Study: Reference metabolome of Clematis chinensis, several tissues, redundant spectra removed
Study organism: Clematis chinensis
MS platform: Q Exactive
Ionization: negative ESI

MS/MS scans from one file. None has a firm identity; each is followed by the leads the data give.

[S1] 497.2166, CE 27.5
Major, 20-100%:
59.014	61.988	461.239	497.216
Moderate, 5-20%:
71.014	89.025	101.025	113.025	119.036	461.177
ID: Losses from the precursor: HCl to 461.239. Small ions: 113.025 C5H5O3-, 101.025 C4H5O3-, 89.025 C3H5O3-, 71.014 C3H3O2-, 59.014 C2H3O2-. Often a marker: 89.025 (lactate); isomers are possible.

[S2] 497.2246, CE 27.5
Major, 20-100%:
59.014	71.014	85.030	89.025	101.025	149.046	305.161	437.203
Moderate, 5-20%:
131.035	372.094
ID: Likely formula C19H34O11 ([M+CH3COO]-, ion C21H37O13-). (p = 0.74).
Annotated peaks: m/z 59.014 C2H3O2- | m/z 71.014 C3H3O2- | m/z 85.030 C4H5O2- | m/z 89.025 C3H5O3- | m/z 101.025 C4H5O3- | m/z 131.035 C5H7O4- | m/z 149.046 C5H9O5- | m/z 305.161 C14H25O7- | m/z 437.203 C19H33O11- (C2H4O2 lost)

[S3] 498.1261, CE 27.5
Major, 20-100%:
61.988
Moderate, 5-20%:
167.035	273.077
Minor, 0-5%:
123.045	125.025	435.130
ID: Tentative formulas, best first: C21H24NO13- 0.81. Assuming C21H24NO13-: fragment formulas: 273.077 C15H13O5-, 167.035 C8H7O4-.

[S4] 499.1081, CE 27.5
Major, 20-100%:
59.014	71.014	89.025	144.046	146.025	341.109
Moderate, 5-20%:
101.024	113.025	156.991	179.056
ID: Tentative formulas, best first: C15H24N4O13P- 0.50. Assuming C15H24N4O13P-: peaks explained: 179.056 C6H11O6-, 156.991 C2H6O6P-, 144.046 C9H6NO-, 113.025 C5H5O3-, 101.024 C4H5O3-, 89.025 C3H5O3-, 71.014 C3H3O2-, 59.014 C2H3O2-.

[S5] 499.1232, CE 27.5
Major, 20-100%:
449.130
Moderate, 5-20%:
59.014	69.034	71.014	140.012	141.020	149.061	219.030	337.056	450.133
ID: Small ions: 141.020 C6H5O4-, 71.014 C3H3O2-, 59.014 C2H3O2-.

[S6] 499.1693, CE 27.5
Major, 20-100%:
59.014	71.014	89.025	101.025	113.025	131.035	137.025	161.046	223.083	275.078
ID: Small ions: 113.025 C5H5O3-, 101.025 C4H5O3-, 89.025 C3H5O3-, 71.014 C3H3O2-, 59.014 C2H3O2-. Often a marker: 113.025 (hexuronic acid or hexose fragment), 89.025 (lactate); isomers are possible.

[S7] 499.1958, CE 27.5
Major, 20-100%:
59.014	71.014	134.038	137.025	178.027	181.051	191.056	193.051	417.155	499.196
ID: Tentative formulas, best first: C27H31O9- 0.61. Assuming C27H31O9-: fragments: 417.155 C22H25O8-, 193.051 C10H9O4-, 191.056 C7H11O6-, 181.051 C9H9O4-, 137.025 C7H5O3-, 71.014 C3H3O2-, 59.014 C2H3O2-.

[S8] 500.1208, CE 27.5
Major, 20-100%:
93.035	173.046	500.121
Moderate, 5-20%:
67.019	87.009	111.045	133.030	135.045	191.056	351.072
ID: Tentative formulas, best first: C24H22NO11- 0.59. The first would be C24H23NO11 as [M-H]-. Assuming C24H22NO11-: assigned ions: 351.072 C16H15O9-, 191.056 C7H11O6-, 173.046 C7H9O5-, 135.045 C8H7O2-, 133.030 C8H5O2-, 111.045 C6H7O2-, 93.035 C6H5O-, 87.009 C3H3O3-, 67.019 C4H3O-.
